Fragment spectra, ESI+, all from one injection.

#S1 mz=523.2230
107.0490: 50 C7H7O+ / 119.0454: 9 C3H7N2O3+ / 130.0609: 7 / 165.0531: 15 / 188.0716: 34 C11H10NO2+ / 199.1244: 9 / 213.0882: 15 C9H13N2O4+ / 234.0951: 9 / 236.1069: 41 C16H14NO+ / 237.1118: 12 / 252.1063: 14 / 272.1516: 17 C16H20N2O2+• / 273.1590: 9 C16H21N2O2+ / 294.1137: 100 C18H16NO3+ / 295.1163: 17 / 340.1350: 8 C23H18NO2+ / 400.1534: 21 C25H22NO4+ / 401.1601: 15
Call: Tentative composition C32H31N2O5+. Elutes at 3.0 min.

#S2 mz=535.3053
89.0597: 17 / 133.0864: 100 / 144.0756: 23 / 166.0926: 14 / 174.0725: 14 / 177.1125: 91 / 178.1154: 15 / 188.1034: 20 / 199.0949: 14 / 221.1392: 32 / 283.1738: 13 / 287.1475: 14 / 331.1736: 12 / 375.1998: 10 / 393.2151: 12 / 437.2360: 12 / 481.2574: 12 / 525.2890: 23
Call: Small ions: 133.0864 C6H13O3+, 89.0597 C4H9O2+. No confident formula. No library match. Elutes at 3.2 min.

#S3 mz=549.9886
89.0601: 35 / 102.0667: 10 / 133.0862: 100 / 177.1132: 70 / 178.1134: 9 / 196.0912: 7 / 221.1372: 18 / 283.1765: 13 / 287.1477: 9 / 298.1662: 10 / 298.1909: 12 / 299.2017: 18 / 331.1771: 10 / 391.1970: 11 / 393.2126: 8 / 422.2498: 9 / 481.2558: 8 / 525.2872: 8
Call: Small ions: 133.0862 C6H13O3+, 89.0601 C4H9O2+. No confident formula. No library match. Elutes at 3.3 min.

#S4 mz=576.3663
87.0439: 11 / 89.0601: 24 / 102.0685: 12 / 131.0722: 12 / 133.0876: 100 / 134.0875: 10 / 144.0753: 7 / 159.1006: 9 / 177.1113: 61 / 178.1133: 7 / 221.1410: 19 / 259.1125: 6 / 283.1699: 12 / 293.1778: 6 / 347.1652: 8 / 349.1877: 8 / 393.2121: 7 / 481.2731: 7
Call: Small ions: 89.0601 C4H9O2+, 87.0439 C4H7O2+. No confident formula. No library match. Elutes at 3.4 min.

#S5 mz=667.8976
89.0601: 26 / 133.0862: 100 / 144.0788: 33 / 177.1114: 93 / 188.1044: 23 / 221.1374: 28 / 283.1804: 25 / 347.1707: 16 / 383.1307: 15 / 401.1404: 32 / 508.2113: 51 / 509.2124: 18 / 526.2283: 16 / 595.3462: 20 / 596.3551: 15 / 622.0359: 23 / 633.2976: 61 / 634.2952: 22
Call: Small ions: 133.0862 C6H13O3+, 89.0601 C4H9O2+. No confident formula. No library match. Elutes at 3.0 min.

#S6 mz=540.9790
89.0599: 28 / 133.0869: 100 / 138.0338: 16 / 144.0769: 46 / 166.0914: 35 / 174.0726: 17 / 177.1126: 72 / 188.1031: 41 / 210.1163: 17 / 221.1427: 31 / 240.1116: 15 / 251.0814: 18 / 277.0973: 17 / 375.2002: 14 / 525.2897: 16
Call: Small ions: 144.0769 C5H10N3O2+, 133.0869 C6H13O3+, 89.0599 C4H9O2+. No confident formula. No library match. Elutes at 3.2 min.

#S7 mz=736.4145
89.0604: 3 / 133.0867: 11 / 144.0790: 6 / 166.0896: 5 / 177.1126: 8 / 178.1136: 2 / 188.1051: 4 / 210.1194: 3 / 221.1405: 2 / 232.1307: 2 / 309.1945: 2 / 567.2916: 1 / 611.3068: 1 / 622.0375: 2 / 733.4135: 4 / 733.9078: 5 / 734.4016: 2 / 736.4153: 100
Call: Small ions: 133.0867 C6H13O3+, 89.0604 C4H9O2+. No confident formula. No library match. Elutes at 3.1 min.

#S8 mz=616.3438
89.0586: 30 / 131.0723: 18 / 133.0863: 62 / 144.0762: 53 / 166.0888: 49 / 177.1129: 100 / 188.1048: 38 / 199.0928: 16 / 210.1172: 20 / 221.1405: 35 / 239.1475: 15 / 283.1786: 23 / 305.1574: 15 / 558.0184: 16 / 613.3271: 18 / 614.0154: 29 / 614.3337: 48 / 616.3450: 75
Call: Small ions: 144.0762 C5H10N3O2+, 133.0863 C6H13O3+. No confident formula. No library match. Elutes at 3.4 min.

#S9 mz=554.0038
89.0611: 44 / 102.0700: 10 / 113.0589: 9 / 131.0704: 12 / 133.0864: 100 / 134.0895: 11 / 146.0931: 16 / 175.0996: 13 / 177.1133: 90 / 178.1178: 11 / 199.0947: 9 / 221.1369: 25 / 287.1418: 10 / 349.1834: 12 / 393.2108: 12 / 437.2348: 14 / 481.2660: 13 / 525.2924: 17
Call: Small ions: 133.0864 C6H13O3+, 131.0704 C6H11O3+. No confident formula. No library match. Elutes at 3.3 min.

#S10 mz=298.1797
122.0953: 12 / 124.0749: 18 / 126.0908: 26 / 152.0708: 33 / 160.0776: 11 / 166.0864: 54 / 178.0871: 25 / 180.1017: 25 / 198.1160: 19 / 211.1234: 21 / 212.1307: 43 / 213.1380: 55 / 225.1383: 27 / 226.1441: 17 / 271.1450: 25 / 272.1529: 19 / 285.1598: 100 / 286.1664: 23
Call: Small ions: 152.0708 C8H10NO2+. No confident formula. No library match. Elutes at 3.0 min.

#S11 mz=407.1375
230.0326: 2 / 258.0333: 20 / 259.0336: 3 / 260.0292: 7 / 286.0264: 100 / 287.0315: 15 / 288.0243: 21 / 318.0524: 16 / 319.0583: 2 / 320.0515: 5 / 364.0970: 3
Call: [M+H]+ of C20H23ClN2O5: Amlodipine metabolite M9, CCOC(=O)c1c(COCCN)nc(C)c(C(=O)OC)c1-c1ccccc1Cl. Some main peaks are unassigned, so the spectrum may be mixed. Elutes at 3.1 min.

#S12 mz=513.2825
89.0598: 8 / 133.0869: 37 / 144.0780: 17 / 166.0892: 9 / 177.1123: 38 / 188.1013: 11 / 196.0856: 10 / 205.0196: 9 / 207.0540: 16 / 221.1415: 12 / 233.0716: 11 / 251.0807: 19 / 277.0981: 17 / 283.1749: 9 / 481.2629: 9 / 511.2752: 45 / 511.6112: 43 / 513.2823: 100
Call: Small ions: 133.0869 C6H13O3+, 89.0598 C4H9O2+. No confident formula. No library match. Elutes at 3.1 min.

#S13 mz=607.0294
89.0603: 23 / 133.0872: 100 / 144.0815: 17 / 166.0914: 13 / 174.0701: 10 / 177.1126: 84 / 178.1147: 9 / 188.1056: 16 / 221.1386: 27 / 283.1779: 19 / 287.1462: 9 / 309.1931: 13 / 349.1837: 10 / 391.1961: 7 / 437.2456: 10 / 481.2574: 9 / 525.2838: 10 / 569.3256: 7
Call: Small ions: 144.0815 C10H10N+, 89.0603 C4H9O2+. No confident formula. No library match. Elutes at 3.4 min.

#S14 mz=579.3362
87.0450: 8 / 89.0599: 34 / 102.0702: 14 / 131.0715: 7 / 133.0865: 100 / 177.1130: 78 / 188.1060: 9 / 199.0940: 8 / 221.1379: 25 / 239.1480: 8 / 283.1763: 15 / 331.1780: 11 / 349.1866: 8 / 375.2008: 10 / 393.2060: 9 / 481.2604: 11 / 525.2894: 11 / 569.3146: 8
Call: Small ions: 133.0865 C6H13O3+, 89.0599 C4H9O2+. No confident formula. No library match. Elutes at 3.3 min.

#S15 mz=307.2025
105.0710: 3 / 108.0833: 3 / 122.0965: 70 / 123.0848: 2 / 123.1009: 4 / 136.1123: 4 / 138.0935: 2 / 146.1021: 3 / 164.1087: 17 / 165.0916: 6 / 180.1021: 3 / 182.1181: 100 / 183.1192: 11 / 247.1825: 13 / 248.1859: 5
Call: Small ions: 122.0965 C8H12N+. Tentative formulas, best first: C17H27N2O3+ (score 0.35, explains 45%). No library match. Elutes at 3.3 min.

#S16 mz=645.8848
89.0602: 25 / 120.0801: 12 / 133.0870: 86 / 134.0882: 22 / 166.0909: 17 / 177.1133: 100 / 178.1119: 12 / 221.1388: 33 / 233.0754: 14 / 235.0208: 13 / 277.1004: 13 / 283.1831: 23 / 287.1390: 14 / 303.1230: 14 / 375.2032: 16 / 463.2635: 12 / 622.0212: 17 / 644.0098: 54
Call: Small ions: 120.0801 C8H10N+, 89.0602 C4H9O2+. No confident formula. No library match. Elutes at 2.9 min.

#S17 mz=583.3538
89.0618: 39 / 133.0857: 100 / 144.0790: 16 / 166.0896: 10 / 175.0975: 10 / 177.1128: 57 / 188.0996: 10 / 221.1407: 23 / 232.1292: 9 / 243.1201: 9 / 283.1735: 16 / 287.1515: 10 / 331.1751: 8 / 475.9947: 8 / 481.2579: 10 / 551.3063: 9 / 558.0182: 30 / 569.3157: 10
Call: No confident formula. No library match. Elutes at 3.3 min.

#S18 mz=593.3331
271.1430: 3 / 285.1599: 2 / 325.1526: 2 / 343.1658: 46 C19H23N2O4+ / 344.1723: 100 C19H24N2O4+• / 345.1759: 23 / 346.1804: 3 / 468.2490: 20 C26H34N3O5+ / 469.2553: 16 C26H35N3O5+• / 470.2606: 4 / 593.3331: 25 C33H45N4O6+ (precursor)
Call: Likely formula C33H44N4O6 ([M+H]+, ion C33H45N4O6+). Likely class: Tetrapyrroles and derivatives. Elutes at 2.9 min.
Possible structures for C33H44N4O6 [M+H]+ (probability): CCC1=C(C)C(Cc2[nH]c(C=C3N=C(CC4NC(=O)C(C)C4CC)C(C)=C3CCC(=O)O)c(CCC(=O)O)c2C)NC1=O (in silico) (0.16) | something else (0.84)

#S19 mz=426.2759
121.0664: 3 / 122.0747: 4 / 122.0973: 8 C8H12N+ / 135.0785: 5 / 136.1154: 4 / 150.0905: 4 / 167.0678: 4 / 180.1018: 9 C10H14NO2+ / 181.0931: 3 / 227.1585: 4 / 228.1579: 3 / 241.1622: 3 / 272.1531: 5 / 300.1814: 10 / 301.1920: 100 C18H25N2O2+ / 302.1996: 10 C18H26N2O2+• / 351.1713: 3 / 426.2786: 29 C25H36N3O3+ (precursor)
Call: Tentative composition C25H36N3O3+. Elutes at 3.4 min.

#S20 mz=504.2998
89.0600: 41 C4H9O2+ / 133.0861: 100 C6H13O3+ / 144.0762: 14 / 161.0661: 12 / 174.0732: 15 / 177.1126: 88 C8H17O4+ / 199.0985: 13 C13H13NO+• / 221.1416: 28 C13H19NO2+• / 240.1132: 15 / 243.1228: 15 C12H19O5+ / 251.0792: 18 C12H13NO5+• / 277.0987: 16 / 283.1742: 23 C12H27O7+ / 349.1882: 18 / 393.2143: 15 C18H33O9+ / 419.2238: 12 / 437.2303: 20 / 481.2591: 15
Call: Tentative composition C21H46NO12+. A better scan would help confirm this. Elutes at 3.2 min.

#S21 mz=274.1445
103.0561: 5 / 115.0526: 28 / 116.0620: 5 / 119.0489: 9 C8H7O+ / 123.0428: 19 / 133.0648: 22 C9H9O+ / 143.0499: 35 C10H7O+ / 147.0448: 19 C9H7O2+ / 150.0932: 4 / 151.0969: 7 / 152.9962: 5 / 153.0204: 7 / 161.0614: 32 / 171.0456: 20 / 172.0494: 7 / 189.0551: 100 C11H9O3+ / 190.0566: 11 / 274.1475: 14
Call: Tentative composition C16H20NO3+. A better scan would help confirm this. Elutes at 3.3 min.

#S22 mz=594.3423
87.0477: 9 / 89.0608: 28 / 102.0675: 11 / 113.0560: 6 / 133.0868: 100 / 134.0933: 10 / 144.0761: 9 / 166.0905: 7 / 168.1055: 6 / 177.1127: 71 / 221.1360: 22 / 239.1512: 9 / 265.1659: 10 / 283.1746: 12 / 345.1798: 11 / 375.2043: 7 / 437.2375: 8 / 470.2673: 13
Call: Small ions: 144.0761 C5H10N3O2+, 133.0868 C6H13O3+. No confident formula. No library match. Elutes at 3.4 min.

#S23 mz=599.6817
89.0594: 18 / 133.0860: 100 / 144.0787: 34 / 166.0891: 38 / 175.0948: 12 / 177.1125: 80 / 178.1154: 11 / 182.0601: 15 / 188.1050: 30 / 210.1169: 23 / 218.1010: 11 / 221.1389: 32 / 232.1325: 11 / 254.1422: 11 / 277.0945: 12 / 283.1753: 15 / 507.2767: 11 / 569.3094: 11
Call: Small ions: 133.0860 C6H13O3+, 89.0594 C4H9O2+. No confident formula. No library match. Elutes at 3.4 min.

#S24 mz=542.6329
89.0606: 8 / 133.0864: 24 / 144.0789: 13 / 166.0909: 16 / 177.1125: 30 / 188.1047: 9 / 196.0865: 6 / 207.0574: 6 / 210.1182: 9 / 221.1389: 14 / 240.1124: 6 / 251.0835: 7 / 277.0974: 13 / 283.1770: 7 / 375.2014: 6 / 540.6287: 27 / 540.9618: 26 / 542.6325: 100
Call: Small ions: 133.0864 C6H13O3+, 89.0606 C4H9O2+. No confident formula. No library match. Elutes at 3.2 min.

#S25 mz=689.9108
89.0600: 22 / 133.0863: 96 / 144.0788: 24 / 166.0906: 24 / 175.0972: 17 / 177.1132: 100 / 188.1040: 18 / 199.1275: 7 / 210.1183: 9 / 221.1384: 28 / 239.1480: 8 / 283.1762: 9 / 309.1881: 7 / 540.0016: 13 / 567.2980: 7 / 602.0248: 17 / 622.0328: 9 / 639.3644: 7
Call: Small ions: 133.0863 C6H13O3+, 89.0600 C4H9O2+. No confident formula. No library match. Elutes at 3.0 min.

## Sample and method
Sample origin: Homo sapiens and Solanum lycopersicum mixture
Acquired on: maXis
Sample: material: mixture of human serum (NIST SRM 1950), human fecal extracts and tomato seedling extract; serum percent: 0; extract: 70/30 methanol/water, SPE Oasis HLB
Dataset: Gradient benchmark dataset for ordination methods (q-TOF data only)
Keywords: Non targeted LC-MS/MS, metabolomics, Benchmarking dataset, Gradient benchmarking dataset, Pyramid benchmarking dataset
